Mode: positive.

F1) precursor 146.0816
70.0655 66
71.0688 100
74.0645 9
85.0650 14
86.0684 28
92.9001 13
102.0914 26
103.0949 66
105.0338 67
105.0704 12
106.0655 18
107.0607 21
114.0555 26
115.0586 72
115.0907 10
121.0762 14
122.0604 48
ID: The ion is C6H12NO3+. This scan alone may not settle the call. Some main peaks are unassigned, so the spectrum may be mixed. Retention time: 1.2 min.

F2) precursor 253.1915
70.0655 27 C4H8N+
72.0811 7 C4H10N+
84.0809 8 C5H10N+
98.0602 4 C5H8NO+
100.0759 3 C5H10NO+
108.0447 3 C6H6NO+
110.0602 4 C6H8NO+
112.0758 9 C6H10NO+
114.0550 5 C5H8NO2+
115.0866 7 C5H11N2O+
123.1171 53 C9H15+
125.0714 3 C6H9N2O+
126.0550 3 C6H8NO2+
129.1022 4 C6H13N2O+
137.1083 2 C8H13N2+
138.0557 4 C7H8NO2+
139.0871 3 C7H11N2O+
140.0707 6 C7H10NO2+
165.0662 4
180.1021 46 C10H14NO2+
208.1084 5
209.1287 5 C11H17N2O2+
210.1136 3
210.1602 3
235.1445 5
236.1393 8
236.1631 3
253.1912 100 C14H25N2O2+ precursor
ID: C14H25N2O2+; most likely C14H24N2O2 as [M+H]+. No structure assigned. Confidence 0.77. Retention time: 1.3 min.

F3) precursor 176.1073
106.9918 2
109.0761 3
128.9511 2
130.0655 11 C9H8N+
133.0763 3
148.0767 3
149.0710 4
158.0968 100 C11H12N+
159.0556 9
159.0999 4
176.1069 30 C11H14NO+ precursor
ID: C11H14NO+; most likely C11H13NO as [M+H]+. No structure assigned. Confidence 0.73. Retention time: 1.3 min.

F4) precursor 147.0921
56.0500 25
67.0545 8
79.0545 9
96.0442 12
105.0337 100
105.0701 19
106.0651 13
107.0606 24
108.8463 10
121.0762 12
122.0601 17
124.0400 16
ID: Best ion formula, uncertain: C9H11N2+. This scan alone may not settle the call. Some main peaks are unassigned, so the spectrum may be mixed. Retention time: 1.3 min.

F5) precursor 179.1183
70.0655 69 C4H8N+
82.0653 11 C5H8N+
84.0810 13 C5H10N+
94.0289 13 C5H4NO+
94.0652 17 C6H8N+
96.0445 12 C5H6NO+
98.0603 12 C5H8NO+
105.0337 28 C7H5O+
111.0921 58 C6H11N2+
111.9685 37
122.0605 31 C7H8NO+
122.0966 15 C8H12N+
123.0440 19
123.0808 23 C8H11O+
123.1001 16
124.0760 11 C7H10NO+
134.0970 14 C9H12N+
135.0916 32 C8H11N2+
136.0762 86 C8H10NO+
139.0871 39 C7H11N2O+
152.1069 10 C9H14NO+
153.1025 76 C8H13N2O+
153.1390 22
163.0867 71 C9H11N2O+
163.1230 23
164.0708 100
164.1074 24
168.0653 17
ID: Best ion formula, uncertain: C10H15N2O+. Confidence 0.75. Retention time: 1.4 min.

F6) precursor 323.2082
70.0655 78 C4H8N+
72.0812 4 C4H10N+
86.0602 3
115.0868 3
127.0869 34 C6H11N2O+
139.0864 2
155.0814 4
163.0504 7 C8H7N2O2+
169.1339 100 C9H17N2O+
170.1369 6
173.0924 4
197.1289 25 C10H17N2O2+
226.1552 4
236.1402 3
254.1504 21 C12H20N3O3+
255.1528 3
323.2094 3 C16H27N4O3+ precursor
ID: C16H27N4O3+; most likely C16H26N4O3 as [M+H]+. No structure assigned. Confidence 0.85. Retention time: 1.3 min.

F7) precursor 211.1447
70.0655 36 C4H8N+
72.0812 84 C4H10N+
84.0446 11 C4H6NO+
84.0811 17 C5H10N+
86.0965 13 C5H12N+
87.0443 11 C4H7O2+
96.0443 10 C5H6NO+
100.0760 9 C5H10NO+
105.0338 50 C7H5O+
112.0395 32 C5H6NO2+
125.0708 8 C6H9N2O+
126.0556 10 C6H8NO2+
138.0919 8 C8H12NO+
140.0348 11
141.1026 12 C7H13N2O+
149.0602 87
151.0871 11 C8H11N2O+
151.1237 10 C9H15N2+
153.1025 12 C8H13N2O+
165.1025 54 C9H13N2O+
166.0865 14 C9H12NO2+
179.0818 9
181.1345 9 C10H17N2O+
183.1138 9 C9H15N2O2+
193.0976 57
193.1347 32 C11H17N2O+
194.1014 9
211.1438 100 C11H19N2O2+ precursor
ID: The ion is C11H19N2O2+. Confidence 0.99. Retention time: 1.2 min.

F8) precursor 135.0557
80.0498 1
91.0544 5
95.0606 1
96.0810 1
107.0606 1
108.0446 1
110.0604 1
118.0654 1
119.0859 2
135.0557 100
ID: The ion is C7H7N2O+. Retention time: 1.2 min.

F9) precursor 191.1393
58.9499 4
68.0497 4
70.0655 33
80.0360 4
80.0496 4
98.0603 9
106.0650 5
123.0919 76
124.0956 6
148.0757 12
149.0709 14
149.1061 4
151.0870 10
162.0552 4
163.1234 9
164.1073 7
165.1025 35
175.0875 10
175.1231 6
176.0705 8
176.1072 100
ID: Best ion formula, uncertain: C8H19N2O3+. This scan alone may not settle the call. Some main peaks are unassigned, so the spectrum may be mixed. Retention time: 1.3 min.

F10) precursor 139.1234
70.0654 1 C4H8N+
70.9423 1
81.0699 1 C6H9+
83.0606 2 C4H7N2+
84.0809 1 C5H10N+
94.0655 1 C6H8N+
95.0605 1 C5H7N2+
95.0856 1 C7H11+
96.0684 5
97.0764 1 C5H9N2+
98.0603 1
98.0966 1 C6H12N+
99.0807 1
111.0918 1 C6H11N2+
111.9689 2
112.0761 1
123.0804 1
139.1235 100 C8H15N2+ precursor
ID: C8H15N2+; most likely C8H14N2 as [M+H]+. No structure assigned. Confidence 0.77. Retention time: 1.3 min.
Possible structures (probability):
C4mim, CCCCn1cc[n+](C)c1 as [M]+, p=12%
1-methyl-5-(2-methylpropyl)imidazole, CC(C)Cc1cncn1C as [M+H]+, p=6%
5-butyl-2-methyl-1H-imidazole, CCCCc1cnc(C)[nH]1 as [M+H]+, p=6%
other, p=76%

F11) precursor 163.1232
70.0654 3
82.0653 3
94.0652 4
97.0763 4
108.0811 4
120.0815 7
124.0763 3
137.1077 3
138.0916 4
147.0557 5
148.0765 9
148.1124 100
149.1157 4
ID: The ion is C10H15N2+. Retention time: 1.2 min.

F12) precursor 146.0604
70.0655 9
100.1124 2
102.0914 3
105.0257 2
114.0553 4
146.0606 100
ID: The ion is C9H8NO+. This scan alone may not settle the call. Retention time: 1.2 min.

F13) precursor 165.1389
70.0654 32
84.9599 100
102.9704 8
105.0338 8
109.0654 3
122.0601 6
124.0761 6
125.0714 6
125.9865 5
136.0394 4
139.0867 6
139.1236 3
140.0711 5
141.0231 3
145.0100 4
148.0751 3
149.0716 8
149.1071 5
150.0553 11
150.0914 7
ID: The ion is C10H17N2+. This scan alone may not settle the call. Some main peaks are unassigned, so the spectrum may be mixed. Retention time: 1.2 min.

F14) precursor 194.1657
58.0657 3 C3H8N+
70.0656 7 C4H8N+
82.0652 3 C5H8N+
84.0809 5 C5H10N+
96.0446 3
99.0916 11 C5H11N2+
100.1125 4 C6H14N+
109.0765 9 C6H9N2+
110.0602 5
111.0919 6 C6H11N2+
123.0921 7 C7H11N2+
125.1077 10 C7H13N2+
126.1155 26
135.0446 5
138.0558 5
148.0758 3
149.0711 43
149.1076 4 C9H13N2+
150.0748 4
150.0923 5
163.1226 9 C10H15N2+
167.1184 5
176.0711 3
176.1075 6
177.0668 5
177.1023 9
177.1390 11 C11H17N2+
194.1660 100 C11H20N3+ precursor
ID: Best ion formula, uncertain: C11H20N3+. Another ion of the same compound would help confirm this. Confidence 0.87. Retention time: 1.4 min.

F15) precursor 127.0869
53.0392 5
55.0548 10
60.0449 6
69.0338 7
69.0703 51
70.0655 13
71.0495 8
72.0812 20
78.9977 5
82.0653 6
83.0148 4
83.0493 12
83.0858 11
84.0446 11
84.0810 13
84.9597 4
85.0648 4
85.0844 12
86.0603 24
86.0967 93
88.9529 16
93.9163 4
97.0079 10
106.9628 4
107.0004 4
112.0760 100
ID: Best ion formula, uncertain: C6H11N2O+. Retention time: 1.2 min.

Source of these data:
Species: Homo sapiens
Instrument: Q Exactive
Study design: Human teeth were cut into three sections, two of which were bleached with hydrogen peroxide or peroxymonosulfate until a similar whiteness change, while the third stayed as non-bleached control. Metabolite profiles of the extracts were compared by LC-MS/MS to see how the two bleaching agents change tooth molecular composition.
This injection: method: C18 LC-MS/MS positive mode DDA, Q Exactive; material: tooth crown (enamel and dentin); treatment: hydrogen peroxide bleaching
Project: phase 3 300 human teeth samples
Keywords: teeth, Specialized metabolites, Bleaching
